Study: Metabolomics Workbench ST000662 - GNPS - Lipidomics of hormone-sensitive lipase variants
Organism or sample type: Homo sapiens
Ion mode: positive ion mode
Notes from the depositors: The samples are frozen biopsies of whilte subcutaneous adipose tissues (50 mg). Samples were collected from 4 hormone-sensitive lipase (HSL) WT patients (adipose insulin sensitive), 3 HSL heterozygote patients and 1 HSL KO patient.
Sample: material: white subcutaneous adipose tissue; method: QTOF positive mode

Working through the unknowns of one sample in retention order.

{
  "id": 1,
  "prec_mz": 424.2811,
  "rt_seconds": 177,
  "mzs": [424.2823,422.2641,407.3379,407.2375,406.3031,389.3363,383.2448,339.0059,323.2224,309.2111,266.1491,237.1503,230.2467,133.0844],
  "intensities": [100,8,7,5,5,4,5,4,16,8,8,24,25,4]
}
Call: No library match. No formula scored well.

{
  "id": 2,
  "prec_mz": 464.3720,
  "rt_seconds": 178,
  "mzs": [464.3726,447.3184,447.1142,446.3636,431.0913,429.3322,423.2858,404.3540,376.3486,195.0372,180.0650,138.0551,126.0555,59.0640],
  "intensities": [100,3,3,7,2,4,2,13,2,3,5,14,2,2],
  "annotation": ["C28H50NO4+ precursor","","","C28H48NO3+ (loss of H2O)","","","","C26H46NO2+ (loss of C2H4O2)","","","C9H10NO3+","C7H8NO2+","C6H8NO2+",""]
}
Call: Best ion formula, uncertain: C28H50NO4+.

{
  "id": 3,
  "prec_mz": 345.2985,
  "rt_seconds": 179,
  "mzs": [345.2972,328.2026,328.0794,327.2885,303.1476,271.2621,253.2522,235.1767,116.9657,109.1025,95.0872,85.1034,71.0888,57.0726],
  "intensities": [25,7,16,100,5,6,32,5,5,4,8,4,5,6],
  "annotation": ["C20H41O4+ precursor","","","C20H39O3+ (loss of H2O)","","C17H35O2+ (loss of C3H6O2)","C17H33O+ (loss of C3H8O3)","","","","","","",""]
}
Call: Tentatively the lipid MG 17:0 (C20H40O4, [M+H]+). This scan alone may not settle the call.

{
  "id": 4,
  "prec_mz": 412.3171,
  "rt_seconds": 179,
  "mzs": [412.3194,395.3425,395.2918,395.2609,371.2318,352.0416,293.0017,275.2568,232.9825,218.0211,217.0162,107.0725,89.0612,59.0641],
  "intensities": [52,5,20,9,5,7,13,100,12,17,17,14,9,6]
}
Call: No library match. Ranked ion formulas (unconfirmed): C22H42N3O4+ 0.85. The first would be C22H41N3O4 as [M+H]+. Neutral losses: NH3 to 395.2918.

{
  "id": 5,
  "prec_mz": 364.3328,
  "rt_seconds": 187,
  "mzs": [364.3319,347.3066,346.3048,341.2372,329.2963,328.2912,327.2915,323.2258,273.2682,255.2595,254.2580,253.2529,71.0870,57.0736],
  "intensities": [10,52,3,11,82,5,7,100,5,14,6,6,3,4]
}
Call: Best ion formula, uncertain: C20H44NO4+. The selected precursor is its M+2 isotope peak.

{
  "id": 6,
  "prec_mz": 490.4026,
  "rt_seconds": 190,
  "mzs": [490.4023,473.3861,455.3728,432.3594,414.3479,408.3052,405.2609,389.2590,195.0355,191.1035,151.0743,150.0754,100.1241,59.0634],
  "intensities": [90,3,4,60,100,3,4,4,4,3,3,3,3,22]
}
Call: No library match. Ranked ion formulas (unconfirmed): C27H57NO4P+ 0.14.

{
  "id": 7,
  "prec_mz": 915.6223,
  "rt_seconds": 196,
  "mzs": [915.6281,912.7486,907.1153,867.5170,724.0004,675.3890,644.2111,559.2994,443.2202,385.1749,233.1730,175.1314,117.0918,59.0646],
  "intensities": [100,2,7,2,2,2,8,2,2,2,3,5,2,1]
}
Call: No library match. No formula scored well. By mass alone: 117.0918 C6H13O2+.

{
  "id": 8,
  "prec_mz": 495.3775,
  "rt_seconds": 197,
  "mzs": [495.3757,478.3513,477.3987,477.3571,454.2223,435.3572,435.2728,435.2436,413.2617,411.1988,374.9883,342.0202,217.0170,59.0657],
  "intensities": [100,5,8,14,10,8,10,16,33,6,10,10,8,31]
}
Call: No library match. No formula scored well. Neutral losses: NH3 to 478.3513, C2H4O2 to 435.3572.

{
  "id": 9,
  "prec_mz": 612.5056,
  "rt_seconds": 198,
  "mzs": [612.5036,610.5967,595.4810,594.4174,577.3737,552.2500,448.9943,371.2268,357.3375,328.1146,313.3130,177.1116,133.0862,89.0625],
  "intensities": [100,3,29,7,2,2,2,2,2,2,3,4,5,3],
  "annotation": ["C33H66N5O5+ precursor","","C33H63N4O5+ (loss of NH3)","","","","","","C22H45O3+","","","","",""]
}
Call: Best ion formula, uncertain: C33H66N5O5+.

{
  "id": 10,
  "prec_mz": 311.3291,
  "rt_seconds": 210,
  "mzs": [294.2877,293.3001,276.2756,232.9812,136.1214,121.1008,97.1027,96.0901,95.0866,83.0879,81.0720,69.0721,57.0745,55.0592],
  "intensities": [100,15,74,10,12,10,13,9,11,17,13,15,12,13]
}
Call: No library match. No formula scored well.

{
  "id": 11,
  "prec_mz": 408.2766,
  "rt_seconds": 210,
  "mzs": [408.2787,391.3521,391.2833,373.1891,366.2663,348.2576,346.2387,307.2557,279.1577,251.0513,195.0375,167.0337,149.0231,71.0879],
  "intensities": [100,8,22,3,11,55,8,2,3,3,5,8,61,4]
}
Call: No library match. No formula scored well. Neutral losses: C2H2O to 366.2663, C2H4O2 to 348.2576.

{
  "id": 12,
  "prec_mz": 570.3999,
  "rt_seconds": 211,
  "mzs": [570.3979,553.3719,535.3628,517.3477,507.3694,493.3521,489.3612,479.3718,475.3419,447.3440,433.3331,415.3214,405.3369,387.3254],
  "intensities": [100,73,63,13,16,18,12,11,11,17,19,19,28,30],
  "annotation": ["C31H56NO8+ precursor","C31H53O8+ (loss of NH3)","C31H51O7+ (loss of H2O + NH3)","","C30H51O6+ (loss of CH5NO2)","C29H49O6+ (loss of C2H7NO2)","","C29H51O5+ (loss of C2H5NO3)","C29H47O5+ (loss of C2H9NO3)","","C27H45O4+ (loss of C4H11NO4)","","C26H45O3+ (loss of C5H11NO5)","C26H43O2+ (loss of C5H13NO6)"]
}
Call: Best ion formula, uncertain: C31H56NO8+.

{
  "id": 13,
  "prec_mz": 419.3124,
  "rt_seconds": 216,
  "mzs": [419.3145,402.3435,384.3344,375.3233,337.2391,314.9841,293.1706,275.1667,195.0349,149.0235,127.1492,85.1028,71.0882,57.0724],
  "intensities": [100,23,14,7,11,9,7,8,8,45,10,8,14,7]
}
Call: Best ion formula, uncertain: C24H44NaO4+.

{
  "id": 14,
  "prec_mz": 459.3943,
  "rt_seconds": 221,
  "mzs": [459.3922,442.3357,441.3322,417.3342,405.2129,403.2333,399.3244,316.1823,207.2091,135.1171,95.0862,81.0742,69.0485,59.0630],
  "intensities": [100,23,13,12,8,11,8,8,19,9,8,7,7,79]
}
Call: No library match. No formula scored well. By mass alone: 135.1171 C10H15+, 95.0862 C7H11+.

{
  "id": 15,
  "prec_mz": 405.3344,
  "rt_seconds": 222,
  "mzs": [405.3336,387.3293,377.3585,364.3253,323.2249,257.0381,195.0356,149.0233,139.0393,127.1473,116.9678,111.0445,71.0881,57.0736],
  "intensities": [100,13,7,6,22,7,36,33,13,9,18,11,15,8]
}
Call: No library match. No formula scored well. By mass alone: 139.0393 C7H7O3+, 111.0445 C6H7O2+.

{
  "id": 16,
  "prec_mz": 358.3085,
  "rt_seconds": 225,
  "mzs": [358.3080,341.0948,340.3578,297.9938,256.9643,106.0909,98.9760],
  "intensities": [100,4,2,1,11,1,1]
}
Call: The ion is C22H41NNaO+. This ion alone may not settle the call.

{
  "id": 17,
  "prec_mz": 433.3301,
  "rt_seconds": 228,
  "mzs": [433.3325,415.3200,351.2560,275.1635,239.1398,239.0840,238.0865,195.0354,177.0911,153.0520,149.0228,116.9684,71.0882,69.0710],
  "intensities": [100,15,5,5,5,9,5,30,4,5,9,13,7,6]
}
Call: Best ion formula, uncertain: C27H45O4+.

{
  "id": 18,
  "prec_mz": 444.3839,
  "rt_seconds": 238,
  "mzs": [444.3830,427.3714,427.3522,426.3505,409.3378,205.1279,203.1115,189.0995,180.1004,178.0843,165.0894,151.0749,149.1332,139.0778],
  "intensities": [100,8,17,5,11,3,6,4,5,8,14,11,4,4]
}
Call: Best ion formula, uncertain: C29H50NO2+.

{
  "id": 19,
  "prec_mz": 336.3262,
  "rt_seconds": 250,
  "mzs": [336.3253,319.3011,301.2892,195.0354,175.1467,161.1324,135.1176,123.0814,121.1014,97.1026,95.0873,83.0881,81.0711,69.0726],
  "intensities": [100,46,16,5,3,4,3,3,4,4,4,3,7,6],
  "annotation": ["C22H42NO+ precursor","C22H39O+ (loss of NH3)","C22H37+ (loss of H2O + NH3)","","","C12H17+ (loss of C10H25NO)","C10H15+","C8H11O+","C9H13+","","","","",""]
}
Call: Best ion formula, uncertain: C22H42NO+.

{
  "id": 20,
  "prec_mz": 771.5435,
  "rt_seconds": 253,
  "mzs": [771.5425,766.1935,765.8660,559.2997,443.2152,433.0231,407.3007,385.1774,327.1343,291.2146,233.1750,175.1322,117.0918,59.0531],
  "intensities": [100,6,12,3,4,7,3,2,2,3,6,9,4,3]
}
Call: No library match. No formula scored well. By mass alone: 117.0918 C6H13O2+.

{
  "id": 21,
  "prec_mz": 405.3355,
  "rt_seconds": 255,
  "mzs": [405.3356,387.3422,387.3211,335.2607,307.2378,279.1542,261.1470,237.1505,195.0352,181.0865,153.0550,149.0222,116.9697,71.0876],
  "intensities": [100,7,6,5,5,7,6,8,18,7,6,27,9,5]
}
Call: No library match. No formula scored well. By mass alone: 153.0550 C8H9O3+.

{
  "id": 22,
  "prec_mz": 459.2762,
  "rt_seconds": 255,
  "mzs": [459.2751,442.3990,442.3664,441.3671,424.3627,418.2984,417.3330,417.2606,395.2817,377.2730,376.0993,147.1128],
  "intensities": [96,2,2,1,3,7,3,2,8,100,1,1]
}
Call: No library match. Ranked ion formulas (unconfirmed): C28H35N4O2+ 0.10.

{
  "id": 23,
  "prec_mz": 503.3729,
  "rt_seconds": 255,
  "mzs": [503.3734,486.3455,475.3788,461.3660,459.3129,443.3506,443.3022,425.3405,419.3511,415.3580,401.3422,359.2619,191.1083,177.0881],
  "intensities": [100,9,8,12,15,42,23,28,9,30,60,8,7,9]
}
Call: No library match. No formula scored well. Neutral losses: NH3 to 486.3455, CO to 475.3788, C2H4O2 to 443.3506.

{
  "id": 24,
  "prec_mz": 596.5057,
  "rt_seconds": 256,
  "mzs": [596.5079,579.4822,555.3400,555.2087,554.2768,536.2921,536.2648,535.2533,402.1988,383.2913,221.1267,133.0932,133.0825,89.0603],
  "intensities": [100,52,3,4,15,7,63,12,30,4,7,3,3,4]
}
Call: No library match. No formula scored well. Neutral losses: NH3 to 579.4822. By mass alone: 89.0603 C4H9O2+.

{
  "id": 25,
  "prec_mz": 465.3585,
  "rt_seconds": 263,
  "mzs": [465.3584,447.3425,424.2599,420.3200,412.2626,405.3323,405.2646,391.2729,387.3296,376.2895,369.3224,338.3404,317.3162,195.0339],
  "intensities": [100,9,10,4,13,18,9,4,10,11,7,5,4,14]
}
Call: Best ion formula, uncertain: C28H49O5+.

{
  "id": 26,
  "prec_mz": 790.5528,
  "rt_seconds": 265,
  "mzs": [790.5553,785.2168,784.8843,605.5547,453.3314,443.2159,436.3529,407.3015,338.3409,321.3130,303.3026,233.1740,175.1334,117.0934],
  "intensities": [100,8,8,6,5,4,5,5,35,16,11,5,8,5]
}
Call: Best ion formula, uncertain: C38H80NO15+. The call may need more than this one scan.

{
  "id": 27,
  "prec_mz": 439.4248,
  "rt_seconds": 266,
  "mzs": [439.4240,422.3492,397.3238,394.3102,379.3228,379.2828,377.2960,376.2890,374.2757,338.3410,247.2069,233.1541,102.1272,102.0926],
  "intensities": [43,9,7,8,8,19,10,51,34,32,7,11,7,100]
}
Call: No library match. No formula scored well. By mass alone: 102.1272 C6H16N+.

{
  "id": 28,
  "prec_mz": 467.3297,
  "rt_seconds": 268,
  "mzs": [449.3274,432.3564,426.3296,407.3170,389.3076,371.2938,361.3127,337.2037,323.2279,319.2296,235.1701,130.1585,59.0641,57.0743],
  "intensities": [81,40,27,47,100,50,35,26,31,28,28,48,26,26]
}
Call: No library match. No formula scored well. By mass alone: 130.1585 C8H20N+.

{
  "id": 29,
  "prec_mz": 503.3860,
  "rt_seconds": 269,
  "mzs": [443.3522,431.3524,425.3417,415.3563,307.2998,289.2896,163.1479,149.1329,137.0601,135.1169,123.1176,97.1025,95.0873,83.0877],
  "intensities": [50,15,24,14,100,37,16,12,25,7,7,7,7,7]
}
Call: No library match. Ranked ion formulas (unconfirmed): C30H51N2O4+ 0.12. Neutral losses: C6H6 to 425.3417. By mass alone: 163.1479 C12H19+, 149.1329 C11H17+, 135.1169 C10H15+, 123.1176 C9H15+.
